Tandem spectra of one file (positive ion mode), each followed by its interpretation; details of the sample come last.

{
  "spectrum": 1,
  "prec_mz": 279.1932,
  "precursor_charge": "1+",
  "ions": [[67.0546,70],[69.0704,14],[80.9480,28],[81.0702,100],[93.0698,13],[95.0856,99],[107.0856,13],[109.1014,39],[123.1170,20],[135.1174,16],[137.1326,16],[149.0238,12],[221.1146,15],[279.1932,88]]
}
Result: Ion formula probably C15H28NaO3+. RT = 6.3 min.
Peak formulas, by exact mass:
279.1932 precursor
221.1146 C11H18NaO3+ loss of C4H10
137.1326 C10H17+
135.1174 C10H15+
123.1170 C9H15+
109.1014 C8H13+
107.0856 C8H11+
95.0856 C7H11+
93.0698 C7H9+
81.0702 C6H9+
69.0704 C5H9+
67.0546 C5H7+

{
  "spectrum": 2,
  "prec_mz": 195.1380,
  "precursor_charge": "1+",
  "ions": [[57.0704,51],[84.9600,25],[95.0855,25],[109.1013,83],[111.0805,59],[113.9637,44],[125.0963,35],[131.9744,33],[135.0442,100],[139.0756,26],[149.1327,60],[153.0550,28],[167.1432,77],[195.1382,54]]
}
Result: Ion formula C12H19O2+; adduct and structure open. RT = 5.2 min.
Peak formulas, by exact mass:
195.1382 precursor
167.1432 C11H19O+ loss of CO
149.1327 C11H17+ loss of CH2O2
139.0756 C8H11O2+ loss of C4H8
125.0963 C8H13O+ loss of C4H6O
111.0805 C7H11O+ loss of C5H8O
109.1013 C8H13+ loss of C4H6O2
95.0855 C7H11+
57.0704 C4H9+

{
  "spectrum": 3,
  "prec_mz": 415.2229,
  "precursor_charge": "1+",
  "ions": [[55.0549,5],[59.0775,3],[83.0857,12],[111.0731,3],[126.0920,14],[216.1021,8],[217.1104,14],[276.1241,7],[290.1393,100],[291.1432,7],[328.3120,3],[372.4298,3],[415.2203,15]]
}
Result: Ion formula probably C23H31N2O5+. This scan alone may not settle the call. RT = 2.9 min.
Peak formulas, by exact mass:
415.2203 precursor
290.1393 C16H20NO4+
276.1241 C15H18NO4+
217.1104 C13H15NO2+•
216.1021 C13H14NO2+
126.0920 C7H12NO+
83.0857 C6H11+
55.0549 C4H7+

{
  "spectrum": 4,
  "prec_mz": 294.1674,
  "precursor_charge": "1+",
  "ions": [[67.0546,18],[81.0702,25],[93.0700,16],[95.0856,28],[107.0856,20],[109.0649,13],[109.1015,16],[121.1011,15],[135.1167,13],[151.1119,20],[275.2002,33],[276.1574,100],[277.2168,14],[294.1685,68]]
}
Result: Losses from the precursor: H2O to 276.1574. Fragments with one fitting formula: 151.1119 C10H15O+, 135.1167 C10H15+, 121.1011 C9H13+, 109.1015 C8H13+, 109.0649 C7H9O+, 107.0856 C8H11+, 95.0856 C7H11+, 93.0700 C7H9+, 81.0702 C6H9+, 67.0546 C5H7+. No confident formula. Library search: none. RT = 3.8 min

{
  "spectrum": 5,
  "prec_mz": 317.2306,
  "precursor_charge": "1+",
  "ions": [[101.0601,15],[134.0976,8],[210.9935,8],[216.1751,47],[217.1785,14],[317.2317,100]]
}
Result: C20H30NO2+; most likely C20H29NO2 as [M+H]+. No structure assigned. The selected precursor is its M+1 isotope peak. RT = 3.8 min

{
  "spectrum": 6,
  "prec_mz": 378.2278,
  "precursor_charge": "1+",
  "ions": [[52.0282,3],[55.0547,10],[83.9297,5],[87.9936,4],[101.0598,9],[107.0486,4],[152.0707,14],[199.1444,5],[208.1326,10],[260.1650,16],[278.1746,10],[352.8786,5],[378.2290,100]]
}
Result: Ion formula probably C21H32NO5+. This scan alone may not settle the call. RT = 3.1 min.
Peak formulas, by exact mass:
378.2290 precursor
278.1746 C16H24NO3+
260.1650 C16H22NO2+
208.1326 C12H18NO2+
152.0707 C8H10NO2+
107.0486 C7H7O+
101.0598 C5H9O2+
55.0547 C4H7+

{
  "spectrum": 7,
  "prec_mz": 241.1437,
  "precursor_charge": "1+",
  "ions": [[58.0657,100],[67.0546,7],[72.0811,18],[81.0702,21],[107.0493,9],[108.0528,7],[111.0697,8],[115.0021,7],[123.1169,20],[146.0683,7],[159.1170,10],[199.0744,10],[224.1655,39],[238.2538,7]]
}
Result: Ion formula probably C13H21O4+. This spectrum alone may not be enough to confirm it. Much of the strong signal is not assigned to this ion. RT = 3.8 min

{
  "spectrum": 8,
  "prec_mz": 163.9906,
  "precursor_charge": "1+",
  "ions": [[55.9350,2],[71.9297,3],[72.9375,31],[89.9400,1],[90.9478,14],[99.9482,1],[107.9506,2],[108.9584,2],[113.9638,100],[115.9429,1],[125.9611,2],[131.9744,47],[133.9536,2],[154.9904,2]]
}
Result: Reads as inorganic or metal-containing ion. RT = 12.0 min

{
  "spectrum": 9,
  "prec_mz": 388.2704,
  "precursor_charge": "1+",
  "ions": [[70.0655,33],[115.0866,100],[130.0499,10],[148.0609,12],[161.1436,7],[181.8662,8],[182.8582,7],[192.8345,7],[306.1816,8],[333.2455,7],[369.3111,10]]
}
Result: Ion formula C20H38NO6+; adduct and structure open. This scan alone may not settle the call. Much of the strong signal is not assigned to this ion. RT = 5.5 min

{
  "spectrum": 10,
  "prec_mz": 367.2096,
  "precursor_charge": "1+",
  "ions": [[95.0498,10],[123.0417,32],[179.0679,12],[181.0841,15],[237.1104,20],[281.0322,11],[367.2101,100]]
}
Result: C18H32NaO6+; most likely C18H32O6 as [M+Na]+. No structure assigned. RT = 4.9 min.
Peak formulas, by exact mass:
367.2101 precursor
237.1104 C11H18NaO4+
181.0841 C8H14NaO3+
179.0679 C8H12NaO3+
123.0417 C5H8NaO2+
95.0498 C6H7O+

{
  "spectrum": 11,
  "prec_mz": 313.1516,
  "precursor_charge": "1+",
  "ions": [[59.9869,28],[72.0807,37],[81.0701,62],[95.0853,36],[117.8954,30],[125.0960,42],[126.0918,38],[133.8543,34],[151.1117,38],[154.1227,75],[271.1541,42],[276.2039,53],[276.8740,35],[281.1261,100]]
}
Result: Ion formula probably C16H22N2NaO3+. This scan alone may not settle the call. RT = 4.3 min.
Peak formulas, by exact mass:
281.1261 C15H18N2NaO2+ loss of CH4O
271.1541 C15H22NNaO2+•
154.1227 C9H16NO+
151.1117 C10H15O+
126.0918 C7H12NO+
125.0960 C8H13O+
95.0853 C7H11+
81.0701 C6H9+
72.0807 C4H10N+

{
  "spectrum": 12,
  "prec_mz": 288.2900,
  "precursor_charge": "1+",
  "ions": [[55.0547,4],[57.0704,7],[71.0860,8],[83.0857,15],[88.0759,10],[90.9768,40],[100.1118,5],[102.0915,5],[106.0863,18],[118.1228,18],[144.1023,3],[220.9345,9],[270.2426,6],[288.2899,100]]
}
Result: Ion formula C17H38NO2+; adduct and structure open. RT = 5.1 min.
Peak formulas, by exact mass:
288.2899 precursor
83.0857 C6H11+
71.0860 C5H11+
57.0704 C4H9+
55.0547 C4H7+

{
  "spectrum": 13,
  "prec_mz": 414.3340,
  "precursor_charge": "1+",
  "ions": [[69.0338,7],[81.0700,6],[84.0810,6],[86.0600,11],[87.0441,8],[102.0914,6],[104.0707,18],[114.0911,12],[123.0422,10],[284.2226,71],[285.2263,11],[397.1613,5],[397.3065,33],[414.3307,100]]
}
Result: Losses from the precursor: NH3 to 397.3065. Formula candidates: C22H44N3O4+ (score 0.87, explains 78%). Top candidate: [M+H]+ of C22H43N3O4. If C22H44N3O4+: fragment formulas: 397.3065 C22H41N2O4+, 284.2226 C16H30NO3+, 114.0911 C6H12NO+, 104.0707 C4H10NO2+, 102.0914 C5H12NO+, 87.0441 C4H7O2+, 86.0600 C4H8NO+, 84.0810 C5H10N+, 81.0700 C6H9+, 69.0338 C4H5O+. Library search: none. RT = 3.9 min

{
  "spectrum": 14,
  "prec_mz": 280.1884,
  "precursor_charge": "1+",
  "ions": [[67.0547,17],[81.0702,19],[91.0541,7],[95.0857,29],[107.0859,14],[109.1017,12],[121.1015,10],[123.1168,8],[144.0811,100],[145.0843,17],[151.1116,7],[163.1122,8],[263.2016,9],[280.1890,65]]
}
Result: Fragments with one fitting formula: 123.1168 C9H15+, 109.1017 C8H13+, 95.0857 C7H11+, 81.0702 C6H9+, 67.0547 C5H7+. Formula candidates: C14H27NNaO3+ (score 0.08, explains 82%). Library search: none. RT = 4.7 min

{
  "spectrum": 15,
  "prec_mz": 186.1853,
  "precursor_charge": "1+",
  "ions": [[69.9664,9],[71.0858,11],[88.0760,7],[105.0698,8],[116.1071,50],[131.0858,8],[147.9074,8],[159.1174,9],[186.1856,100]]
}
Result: C11H24NO+; most likely C11H23NO as [M+H]+. No structure assigned. This scan alone may not settle the call. RT = 5.5 min.
Peak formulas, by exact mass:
186.1856 precursor
116.1071 C6H14NO+ loss of C5H10
88.0760 C4H10NO+ loss of C7H14
71.0858 C5H11+
Candidates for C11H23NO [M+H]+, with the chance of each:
N-[(2S)-2-methylbutyl]hexanamide, CCCCCC(=O)NCC(C)CC, p=0.25
N-pentylhexanamide, CCCCCNC(=O)CCCCC, p=0.03
none of these, p=0.72

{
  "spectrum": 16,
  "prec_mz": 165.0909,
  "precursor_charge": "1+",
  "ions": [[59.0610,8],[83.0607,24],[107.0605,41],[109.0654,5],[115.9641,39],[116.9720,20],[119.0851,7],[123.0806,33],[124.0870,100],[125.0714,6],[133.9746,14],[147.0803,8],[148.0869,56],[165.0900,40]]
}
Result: C10H13O2+; most likely C10H12O2 as [M+H]+. No structure assigned. RT = 9.1 min

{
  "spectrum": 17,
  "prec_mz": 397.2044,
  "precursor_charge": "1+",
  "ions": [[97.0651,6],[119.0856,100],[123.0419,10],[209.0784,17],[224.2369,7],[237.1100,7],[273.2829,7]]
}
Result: Fragments with one fitting formula: 119.0856 C9H11+, 97.0651 C6H9O+. No confident formula. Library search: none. RT = 5.5 min

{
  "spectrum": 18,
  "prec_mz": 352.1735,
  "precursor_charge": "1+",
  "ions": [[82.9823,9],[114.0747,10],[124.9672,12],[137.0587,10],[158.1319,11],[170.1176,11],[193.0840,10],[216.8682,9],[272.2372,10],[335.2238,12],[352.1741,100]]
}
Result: Ion formula probably C16H27NNaO6+. This scan alone may not settle the call. RT = 3.3 min

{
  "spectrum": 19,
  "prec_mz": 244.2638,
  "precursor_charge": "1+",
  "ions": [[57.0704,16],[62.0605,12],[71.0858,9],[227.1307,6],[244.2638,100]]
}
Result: C15H34NO+; most likely C15H33NO as [M+H]+. No structure assigned. RT = 5.1 min.
Peak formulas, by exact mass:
244.2638 precursor
71.0858 C5H11+
62.0605 C2H8NO+
57.0704 C4H9+
Candidates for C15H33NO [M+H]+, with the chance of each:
2-(11-methyldodecylamino)ethanol, CC(C)CCCCCCCCCCNCCO, p=0.14
2-(tridecan-2-ylamino)ethanol, CCCCCCCCCCCC(C)NCCO, p=0.09
2-(11-methyldodecoxy)ethanamine, CC(C)CCCCCCCCCCOCCN, p=0.06
laurixamine, CCCCCCCCCCCCOCCCN, p=0.06
none of these, p=0.65

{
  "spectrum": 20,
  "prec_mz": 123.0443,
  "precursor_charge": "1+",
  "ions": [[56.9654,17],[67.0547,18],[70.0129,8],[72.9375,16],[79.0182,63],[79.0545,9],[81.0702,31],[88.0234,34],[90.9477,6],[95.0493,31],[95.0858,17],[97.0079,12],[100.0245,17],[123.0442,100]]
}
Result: C7H7O2+; most likely C7H6O2 as [M+H]+. No structure assigned. RT = 3.0 min

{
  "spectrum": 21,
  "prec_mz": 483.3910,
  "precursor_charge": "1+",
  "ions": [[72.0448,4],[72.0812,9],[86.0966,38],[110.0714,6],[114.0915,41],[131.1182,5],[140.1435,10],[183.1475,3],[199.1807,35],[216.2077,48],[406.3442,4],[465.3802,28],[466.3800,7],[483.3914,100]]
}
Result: C26H51N4O4+; most likely C26H50N4O4 as [M+H]+. No structure assigned. RT = 3.3 min.
Peak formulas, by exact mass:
483.3914 precursor
465.3802 C26H49N4O3+ loss of H2O
406.3442 C24H44N3O2+ loss of C2H7NO2
216.2077 C11H26N3O+
199.1807 C11H23N2O+
140.1435 C9H18N+
131.1182 C6H15N2O+
114.0915 C6H12NO+
110.0714 C5H8N3+
86.0966 C5H12N+
72.0812 C4H10N+
72.0448 C3H6NO+

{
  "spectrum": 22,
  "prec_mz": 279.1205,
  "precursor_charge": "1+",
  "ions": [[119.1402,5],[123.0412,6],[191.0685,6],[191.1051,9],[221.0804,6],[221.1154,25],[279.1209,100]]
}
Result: C13H20NaO5+; most likely C13H20O5 as [M+Na]+. No structure assigned. RT = 11.7 min.
Peak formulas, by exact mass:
279.1209 precursor
221.1154 C11H18NaO3+ loss of C2H2O2
191.1051 C10H16NaO2+ loss of C3H4O3
191.0685 C9H12NaO3+ loss of C4H8O2
123.0412 C5H8NaO2+

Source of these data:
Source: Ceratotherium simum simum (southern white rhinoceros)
Instrument: Q Exactive
This injection: method: C18 reverse phase, positive ESI, Q Exactive; sex: female; material: feces; health: healthy; extract: methanol-water (1:1); latitude and longitude as deposited: 32.88 N, 117.23 W; setting: zoo
Dataset: SD Zoo - Rhino fecal samples 2019
